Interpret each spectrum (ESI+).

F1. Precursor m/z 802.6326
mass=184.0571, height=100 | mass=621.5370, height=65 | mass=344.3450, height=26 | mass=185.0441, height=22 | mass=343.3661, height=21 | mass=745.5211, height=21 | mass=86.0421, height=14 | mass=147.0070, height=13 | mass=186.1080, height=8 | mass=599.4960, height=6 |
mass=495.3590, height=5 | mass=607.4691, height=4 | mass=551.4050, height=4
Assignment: Tentative composition C45H89NO8P+. A better scan would help confirm this. RT 1761 s.

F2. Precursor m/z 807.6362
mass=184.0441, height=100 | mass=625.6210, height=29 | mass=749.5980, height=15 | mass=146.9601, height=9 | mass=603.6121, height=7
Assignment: Tentative composition C45H89N2NaO6P+. A better scan would help confirm this. RT 1761 s.

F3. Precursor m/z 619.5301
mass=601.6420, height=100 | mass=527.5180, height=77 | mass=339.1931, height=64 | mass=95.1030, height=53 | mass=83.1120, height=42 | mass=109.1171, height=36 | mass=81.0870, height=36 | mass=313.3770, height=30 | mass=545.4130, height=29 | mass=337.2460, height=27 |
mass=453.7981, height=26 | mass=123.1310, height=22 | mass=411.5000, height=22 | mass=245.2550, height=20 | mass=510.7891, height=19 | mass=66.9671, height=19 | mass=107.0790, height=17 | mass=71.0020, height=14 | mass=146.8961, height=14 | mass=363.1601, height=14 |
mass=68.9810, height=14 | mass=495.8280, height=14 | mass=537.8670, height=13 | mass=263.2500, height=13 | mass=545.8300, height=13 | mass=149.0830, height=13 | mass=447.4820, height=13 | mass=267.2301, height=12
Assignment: Tentative composition C39H71O5+. Another ion of the same compound would help confirm this. RT 1761 s.

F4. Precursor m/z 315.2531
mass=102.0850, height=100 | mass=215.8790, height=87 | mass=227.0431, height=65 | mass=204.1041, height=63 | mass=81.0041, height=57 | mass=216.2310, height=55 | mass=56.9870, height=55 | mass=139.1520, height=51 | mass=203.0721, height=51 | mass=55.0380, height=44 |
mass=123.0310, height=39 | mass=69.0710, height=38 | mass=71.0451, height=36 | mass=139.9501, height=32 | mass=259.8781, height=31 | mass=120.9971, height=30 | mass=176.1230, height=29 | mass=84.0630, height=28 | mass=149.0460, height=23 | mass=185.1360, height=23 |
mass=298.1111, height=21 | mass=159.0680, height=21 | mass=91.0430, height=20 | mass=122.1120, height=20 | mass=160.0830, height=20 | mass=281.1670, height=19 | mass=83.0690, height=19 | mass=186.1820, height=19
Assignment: Tentative composition C18H35O4+. Much of the strong signal is not assigned to this ion. RT 1761 s.

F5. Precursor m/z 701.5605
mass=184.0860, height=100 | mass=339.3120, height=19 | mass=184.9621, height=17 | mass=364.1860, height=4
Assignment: Tentative composition C39H78N2O6P+. A better scan would help confirm this. RT 1762 s.
Annotated peaks: 364.1860: C16H31NO6P+

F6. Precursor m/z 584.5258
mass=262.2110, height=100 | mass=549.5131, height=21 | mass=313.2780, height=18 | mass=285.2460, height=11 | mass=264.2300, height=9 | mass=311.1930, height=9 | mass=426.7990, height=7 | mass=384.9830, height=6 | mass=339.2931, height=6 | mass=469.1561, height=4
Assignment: Tentative composition C35H70NO5+. Much of the strong signal is not assigned to this ion. RT 1762 s.

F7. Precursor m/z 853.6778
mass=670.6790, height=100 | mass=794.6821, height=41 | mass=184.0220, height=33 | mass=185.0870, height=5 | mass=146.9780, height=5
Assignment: Ion formula C47H95N2NaO7P+; adduct and structure open. A better scan would help confirm this. RT 1762 s.

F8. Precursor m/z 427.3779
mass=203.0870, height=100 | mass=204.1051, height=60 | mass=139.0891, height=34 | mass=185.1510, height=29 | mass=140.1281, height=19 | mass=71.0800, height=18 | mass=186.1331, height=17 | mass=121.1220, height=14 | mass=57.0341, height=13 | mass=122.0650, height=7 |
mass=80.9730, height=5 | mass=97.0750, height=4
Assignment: Tentative composition C26H51O4+. A better scan would help confirm this. Much of the strong signal is not assigned to this ion. RT 1762 s.

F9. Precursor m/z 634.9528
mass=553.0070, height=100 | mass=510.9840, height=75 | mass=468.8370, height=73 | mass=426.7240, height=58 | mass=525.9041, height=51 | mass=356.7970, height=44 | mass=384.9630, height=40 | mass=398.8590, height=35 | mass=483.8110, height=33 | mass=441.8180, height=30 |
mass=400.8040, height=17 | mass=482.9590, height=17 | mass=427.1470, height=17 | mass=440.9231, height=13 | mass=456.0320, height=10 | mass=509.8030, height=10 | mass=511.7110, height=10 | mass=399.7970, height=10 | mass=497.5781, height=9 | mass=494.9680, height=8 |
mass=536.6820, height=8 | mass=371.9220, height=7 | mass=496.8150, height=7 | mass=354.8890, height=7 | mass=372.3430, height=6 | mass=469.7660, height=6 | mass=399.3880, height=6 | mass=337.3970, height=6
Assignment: Reads as inorganic or metal-containing ion. RT 1762 s.

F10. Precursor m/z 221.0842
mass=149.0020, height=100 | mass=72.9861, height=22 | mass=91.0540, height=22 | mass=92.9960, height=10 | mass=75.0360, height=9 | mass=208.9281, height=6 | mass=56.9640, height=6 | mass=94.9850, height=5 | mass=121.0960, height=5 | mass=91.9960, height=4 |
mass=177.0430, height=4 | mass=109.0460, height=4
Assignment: Formula candidates: C12H14ClN2+, score 0.11. RT 1763 s.

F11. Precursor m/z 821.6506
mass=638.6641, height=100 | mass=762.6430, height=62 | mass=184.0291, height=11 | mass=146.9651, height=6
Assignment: Ion formula C46H91N2NaO6P+; adduct and structure open. A better scan would help confirm this. RT 1763 s.

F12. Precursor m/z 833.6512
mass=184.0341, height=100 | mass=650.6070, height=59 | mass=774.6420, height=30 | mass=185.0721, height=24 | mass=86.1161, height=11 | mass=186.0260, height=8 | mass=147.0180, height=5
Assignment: Tentative composition C47H91N2NaO6P+. A better scan would help confirm this. RT 1763 s.

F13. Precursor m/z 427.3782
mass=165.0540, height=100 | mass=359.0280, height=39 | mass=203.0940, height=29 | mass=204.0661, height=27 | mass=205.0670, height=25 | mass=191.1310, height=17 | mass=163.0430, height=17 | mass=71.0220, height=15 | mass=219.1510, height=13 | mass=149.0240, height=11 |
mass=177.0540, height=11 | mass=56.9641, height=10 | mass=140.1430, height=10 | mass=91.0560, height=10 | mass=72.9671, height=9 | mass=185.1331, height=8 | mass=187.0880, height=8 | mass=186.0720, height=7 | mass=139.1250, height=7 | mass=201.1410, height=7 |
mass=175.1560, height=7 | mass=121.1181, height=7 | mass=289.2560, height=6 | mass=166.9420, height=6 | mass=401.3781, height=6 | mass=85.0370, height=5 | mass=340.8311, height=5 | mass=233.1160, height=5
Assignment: Ion formula C26H51O4+; adduct and structure open. A better scan would help confirm this. Much of the strong signal is not assigned to this ion. RT 1763 s.

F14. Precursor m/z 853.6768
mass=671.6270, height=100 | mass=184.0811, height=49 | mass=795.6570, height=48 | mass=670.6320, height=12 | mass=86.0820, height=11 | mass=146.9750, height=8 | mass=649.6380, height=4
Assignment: Ion formula C47H95N2NaO7P+; adduct and structure open. A better scan would help confirm this. RT 1763 s.

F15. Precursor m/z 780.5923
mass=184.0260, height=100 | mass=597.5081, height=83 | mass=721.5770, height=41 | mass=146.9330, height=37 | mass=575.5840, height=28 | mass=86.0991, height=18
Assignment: Tentative composition C45H83NO7P+. A better scan would help confirm this. RT 1763 s.

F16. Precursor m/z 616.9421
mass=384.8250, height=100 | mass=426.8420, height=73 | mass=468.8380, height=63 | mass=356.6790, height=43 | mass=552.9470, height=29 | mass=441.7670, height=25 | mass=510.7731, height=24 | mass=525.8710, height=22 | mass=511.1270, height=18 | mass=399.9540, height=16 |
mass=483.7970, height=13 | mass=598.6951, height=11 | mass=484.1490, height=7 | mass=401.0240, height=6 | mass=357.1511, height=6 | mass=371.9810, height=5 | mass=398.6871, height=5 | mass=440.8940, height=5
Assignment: Reads as inorganic or metal-containing ion. RT 1763 s.

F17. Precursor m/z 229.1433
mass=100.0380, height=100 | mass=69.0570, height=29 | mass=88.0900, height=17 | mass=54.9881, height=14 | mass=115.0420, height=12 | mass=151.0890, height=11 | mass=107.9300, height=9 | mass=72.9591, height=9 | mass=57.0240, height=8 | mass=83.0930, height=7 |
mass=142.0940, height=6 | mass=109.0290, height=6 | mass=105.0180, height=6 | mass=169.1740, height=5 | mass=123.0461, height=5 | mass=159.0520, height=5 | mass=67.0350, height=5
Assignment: Tentative composition C12H21O4+. A better scan would help confirm this. Much of the strong signal is not assigned to this ion. RT 1763 s.

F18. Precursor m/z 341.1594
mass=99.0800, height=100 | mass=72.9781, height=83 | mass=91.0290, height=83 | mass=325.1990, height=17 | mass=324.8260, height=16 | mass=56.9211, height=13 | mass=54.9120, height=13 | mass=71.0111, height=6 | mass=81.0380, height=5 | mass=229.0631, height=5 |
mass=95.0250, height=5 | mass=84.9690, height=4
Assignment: No annotation. RT 1763 s.

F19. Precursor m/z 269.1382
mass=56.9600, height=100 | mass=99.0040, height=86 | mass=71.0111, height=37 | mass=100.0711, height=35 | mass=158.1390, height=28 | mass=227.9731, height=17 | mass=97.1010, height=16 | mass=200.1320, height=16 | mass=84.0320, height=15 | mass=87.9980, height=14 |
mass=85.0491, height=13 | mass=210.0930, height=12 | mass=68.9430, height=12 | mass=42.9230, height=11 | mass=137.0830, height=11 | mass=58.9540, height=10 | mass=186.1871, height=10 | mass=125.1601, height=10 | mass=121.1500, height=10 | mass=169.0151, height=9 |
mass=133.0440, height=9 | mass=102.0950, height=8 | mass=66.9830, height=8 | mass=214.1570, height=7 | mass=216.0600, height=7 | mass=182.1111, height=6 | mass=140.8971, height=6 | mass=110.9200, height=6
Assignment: Unknown. RT 1764 s.

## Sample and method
Sample origin: Homo sapiens
Instrument: Orbitrap Eclipse
Sample: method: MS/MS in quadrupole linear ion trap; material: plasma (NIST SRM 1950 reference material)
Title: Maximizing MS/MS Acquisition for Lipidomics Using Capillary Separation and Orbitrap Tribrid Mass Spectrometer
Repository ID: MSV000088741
